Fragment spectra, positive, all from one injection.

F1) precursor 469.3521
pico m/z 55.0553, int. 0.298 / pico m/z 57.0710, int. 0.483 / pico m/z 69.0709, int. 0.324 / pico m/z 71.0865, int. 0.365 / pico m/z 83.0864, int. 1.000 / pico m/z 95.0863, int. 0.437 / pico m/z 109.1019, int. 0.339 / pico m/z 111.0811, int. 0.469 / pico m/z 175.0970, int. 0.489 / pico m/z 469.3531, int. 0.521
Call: Tentative composition C27H49O6+. Retention 9.7 min.
Peak formulas, by exact mass: 469.3531 = C27H49O6+ (precursor) | 175.0970 = C8H15O4+ | 111.0811 = C7H11O+ | 109.1019 = C8H13+ | 95.0863 = C7H11+ | 83.0864 = C6H11+ | 71.0865 = C5H11+ | 69.0709 = C5H9+ | 57.0710 = C4H9+ | 55.0553 = C4H7+

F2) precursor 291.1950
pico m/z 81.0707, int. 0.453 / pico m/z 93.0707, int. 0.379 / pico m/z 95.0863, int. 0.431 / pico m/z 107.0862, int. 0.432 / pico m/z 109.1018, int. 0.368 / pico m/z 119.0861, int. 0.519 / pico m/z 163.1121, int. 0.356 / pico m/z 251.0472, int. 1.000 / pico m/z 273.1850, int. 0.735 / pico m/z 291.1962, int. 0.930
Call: Composition C18H27O3+; not identified further. Retention 9.7 min.
Peak formulas, by exact mass: 291.1962 = C18H27O3+ (precursor) | 163.1121 = C11H15O+ | 119.0861 = C9H11+ | 109.1018 = C8H13+ | 107.0862 = C8H11+ | 95.0863 = C7H11+ | 93.0707 = C7H9+ | 81.0707 = C6H9+

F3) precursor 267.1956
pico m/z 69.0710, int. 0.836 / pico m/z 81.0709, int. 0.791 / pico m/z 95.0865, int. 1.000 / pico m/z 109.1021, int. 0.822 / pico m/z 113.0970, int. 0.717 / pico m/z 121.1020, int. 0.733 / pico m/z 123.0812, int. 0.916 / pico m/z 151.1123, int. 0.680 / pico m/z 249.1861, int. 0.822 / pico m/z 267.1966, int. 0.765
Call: Likely formula C16H26O3 ([M+H]+, ion C16H27O3+). Retention 9.8 min.
Possible structures for C16H26O3 [M+H]+ (probability): 9-(5-propylfuran-2-yl)nonanoic acid, CCCc1ccc(CCCCCCCCC(=O)O)o1 (0.24) | 5-Butyl-2-furanoctanoic acid, CCCCc1ccc(CCCCCCCC(=O)O)o1 (0.13) | other (0.63)
Peak formulas, by exact mass: 267.1966 = C16H27O3+ (precursor) | 249.1861 = C16H25O2+ loss of H2O | 151.1123 = C10H15O+ | 113.0970 = C7H13O+ | 109.1021 = C8H13+ | 95.0865 = C7H11+ | 81.0709 = C6H9+ | 69.0710 = C5H9+

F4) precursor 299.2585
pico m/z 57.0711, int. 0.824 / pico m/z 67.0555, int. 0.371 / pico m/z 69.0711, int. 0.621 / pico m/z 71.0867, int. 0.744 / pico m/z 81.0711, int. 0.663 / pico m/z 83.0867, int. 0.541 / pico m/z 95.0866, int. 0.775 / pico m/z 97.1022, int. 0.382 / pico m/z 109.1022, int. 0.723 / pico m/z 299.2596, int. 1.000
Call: Fragments with one fitting formula: 109.1022 C8H13+, 97.1022 C7H13+, 95.0866 C7H11+, 83.0867 C6H11+, 81.0711 C6H9+. Retention 9.8 min.

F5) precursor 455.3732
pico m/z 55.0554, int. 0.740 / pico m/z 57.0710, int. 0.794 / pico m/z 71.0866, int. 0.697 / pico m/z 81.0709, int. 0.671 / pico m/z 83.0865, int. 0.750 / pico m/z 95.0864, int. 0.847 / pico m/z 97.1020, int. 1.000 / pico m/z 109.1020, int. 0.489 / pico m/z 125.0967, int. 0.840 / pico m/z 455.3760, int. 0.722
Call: Fragments with one fitting formula: 109.1020 C8H13+, 97.1020 C7H13+, 95.0864 C7H11+, 83.0865 C6H11+, 81.0709 C6H9+, 71.0866 C5H11+. Retention 9.8 min.

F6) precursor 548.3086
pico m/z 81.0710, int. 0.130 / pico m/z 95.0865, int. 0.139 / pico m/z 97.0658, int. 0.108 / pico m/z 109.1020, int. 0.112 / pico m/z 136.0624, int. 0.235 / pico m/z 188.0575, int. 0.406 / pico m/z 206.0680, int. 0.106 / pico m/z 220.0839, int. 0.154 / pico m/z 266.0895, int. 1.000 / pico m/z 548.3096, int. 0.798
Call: Tentative composition C27H42N5O7+. This spectrum alone may not be enough to confirm it. Retention 9.8 min.
Peak formulas, by exact mass: 548.3096 = C27H42N5O7+ (precursor) | 266.0895 = C10H12N5O4+ | 136.0624 = C5H6N5+ | 109.1020 = C8H13+ | 97.0658 = C6H9O+ | 95.0865 = C7H11+ | 81.0710 = C6H9+

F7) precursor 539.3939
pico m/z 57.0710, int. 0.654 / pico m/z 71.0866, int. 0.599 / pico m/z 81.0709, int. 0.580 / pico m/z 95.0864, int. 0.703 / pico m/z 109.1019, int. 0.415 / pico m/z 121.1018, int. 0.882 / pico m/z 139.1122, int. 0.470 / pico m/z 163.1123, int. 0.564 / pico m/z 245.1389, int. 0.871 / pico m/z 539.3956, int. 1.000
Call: Tentative composition C31H55O7+. Retention 9.9 min.
Peak formulas, by exact mass: 539.3956 = C31H55O7+ (precursor) | 163.1123 = C11H15O+ | 139.1122 = C9H15O+ | 109.1019 = C8H13+ | 95.0864 = C7H11+ | 81.0709 = C6H9+ | 71.0866 = C5H11+ | 57.0710 = C4H9+

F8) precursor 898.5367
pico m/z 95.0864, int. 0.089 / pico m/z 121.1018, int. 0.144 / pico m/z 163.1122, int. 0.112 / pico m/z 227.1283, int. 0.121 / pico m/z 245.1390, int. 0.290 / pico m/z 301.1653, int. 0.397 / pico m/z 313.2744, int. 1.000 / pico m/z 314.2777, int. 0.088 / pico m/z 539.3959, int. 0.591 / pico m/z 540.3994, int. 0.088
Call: Likely formula C43H76O18 ([M+NH4]+, ion C43H80NO18+). Retention 9.9 min.

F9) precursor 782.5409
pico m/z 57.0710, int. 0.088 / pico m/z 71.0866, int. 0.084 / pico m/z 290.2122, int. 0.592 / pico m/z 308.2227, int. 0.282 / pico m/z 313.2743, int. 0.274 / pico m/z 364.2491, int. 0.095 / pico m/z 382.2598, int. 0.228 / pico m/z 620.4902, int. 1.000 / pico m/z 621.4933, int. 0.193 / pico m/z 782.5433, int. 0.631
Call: Fragments with one fitting formula: 71.0866 C5H11+. Retention 9.9 min.

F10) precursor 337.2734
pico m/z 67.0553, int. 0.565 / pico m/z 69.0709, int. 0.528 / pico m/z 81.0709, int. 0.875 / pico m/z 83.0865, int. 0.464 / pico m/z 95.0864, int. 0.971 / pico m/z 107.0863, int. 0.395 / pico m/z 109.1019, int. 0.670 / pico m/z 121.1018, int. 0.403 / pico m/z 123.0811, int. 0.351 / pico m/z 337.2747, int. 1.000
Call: Likely the lipid MG 18:2 (C21H38O4, [M+H-H2O]+). Retention 9.9 min.
Peak formulas, by exact mass: 337.2747 = C21H37O3+ (precursor) | 109.1019 = C8H13+ | 107.0863 = C8H11+ | 95.0864 = C7H11+ | 83.0865 = C6H11+ | 81.0709 = C6H9+ | 69.0709 = C5H9+ | 67.0553 = C5H7+

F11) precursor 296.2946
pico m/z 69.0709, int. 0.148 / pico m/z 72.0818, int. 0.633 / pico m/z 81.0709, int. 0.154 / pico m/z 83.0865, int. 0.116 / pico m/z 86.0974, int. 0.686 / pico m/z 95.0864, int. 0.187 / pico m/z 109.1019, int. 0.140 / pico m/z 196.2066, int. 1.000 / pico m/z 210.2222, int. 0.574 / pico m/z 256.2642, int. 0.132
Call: Likely formula C19H37NO ([M+H]+, ion C19H38NO+). Retention 9.9 min.
Peak formulas, by exact mass: 210.2222 = C14H28N+ loss of C5H10O | 196.2066 = C13H26N+ | 109.1019 = C8H13+ | 95.0864 = C7H11+ | 86.0974 = C5H12N+ | 83.0865 = C6H11+ | 81.0709 = C6H9+ | 72.0818 = C4H10N+ | 69.0709 = C5H9+

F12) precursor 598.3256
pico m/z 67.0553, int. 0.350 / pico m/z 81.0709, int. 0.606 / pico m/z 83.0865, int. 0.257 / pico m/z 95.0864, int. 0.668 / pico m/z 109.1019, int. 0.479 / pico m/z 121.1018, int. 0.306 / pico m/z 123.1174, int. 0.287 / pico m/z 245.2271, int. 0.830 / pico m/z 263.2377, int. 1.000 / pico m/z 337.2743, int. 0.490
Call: Composition C27H52NO11S+; not identified further. Retention 9.9 min.
Peak formulas, by exact mass: 109.1019 = C8H13+ | 95.0864 = C7H11+ | 83.0865 = C6H11+ | 81.0709 = C6H9+ | 67.0553 = C5H7+

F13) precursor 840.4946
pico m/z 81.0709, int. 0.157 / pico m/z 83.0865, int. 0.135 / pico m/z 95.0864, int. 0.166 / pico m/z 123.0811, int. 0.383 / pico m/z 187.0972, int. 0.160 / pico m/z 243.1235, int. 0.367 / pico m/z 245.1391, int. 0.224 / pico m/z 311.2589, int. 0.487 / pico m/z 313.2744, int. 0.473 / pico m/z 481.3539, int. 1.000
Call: Likely formula C40H70O17 ([M+NH4]+, ion C40H74NO17+). This scan alone may not settle the call. Retention 10.0 min.
Peak formulas, by exact mass: 481.3539 = C28H49O6+ | 245.1391 = C12H21O5+ | 243.1235 = C12H19O5+ | 187.0972 = C9H15O4+ | 95.0864 = C7H11+ | 83.0865 = C6H11+ | 81.0709 = C6H9+

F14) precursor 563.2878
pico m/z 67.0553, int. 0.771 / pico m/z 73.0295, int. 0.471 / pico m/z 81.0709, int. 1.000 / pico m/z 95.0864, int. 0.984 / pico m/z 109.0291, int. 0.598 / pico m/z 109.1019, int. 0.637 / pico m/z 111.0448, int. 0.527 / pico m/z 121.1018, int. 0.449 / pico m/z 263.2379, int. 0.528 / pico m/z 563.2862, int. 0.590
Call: Tentative formulas, best first: C27H47O10S+ 0.19. Fragments with one fitting formula: 111.0448 C6H7O2+, 109.1019 C8H13+, 109.0291 C6H5O2+, 95.0864 C7H11+, 81.0709 C6H9+, 73.0295 C3H5O2+, 67.0553 C5H7+. Retention 10.0 min.

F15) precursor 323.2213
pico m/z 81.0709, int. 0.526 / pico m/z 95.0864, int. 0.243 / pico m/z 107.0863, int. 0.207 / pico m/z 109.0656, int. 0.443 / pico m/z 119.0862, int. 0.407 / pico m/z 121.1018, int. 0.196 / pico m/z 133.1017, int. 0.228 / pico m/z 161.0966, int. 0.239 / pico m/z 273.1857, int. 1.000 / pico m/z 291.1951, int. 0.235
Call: Composition C19H31O4+; not identified further. Retention 10.0 min.
Peak formulas, by exact mass: 161.0966 = C11H13O+ | 119.0862 = C9H11+ | 109.0656 = C7H9O+ | 107.0863 = C8H11+ | 95.0864 = C7H11+ | 81.0709 = C6H9+

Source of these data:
Source given for the study: environmental samples
Extract: PPL solid-phase extraction
Material: algae extract
Method: laboratory 12
Title: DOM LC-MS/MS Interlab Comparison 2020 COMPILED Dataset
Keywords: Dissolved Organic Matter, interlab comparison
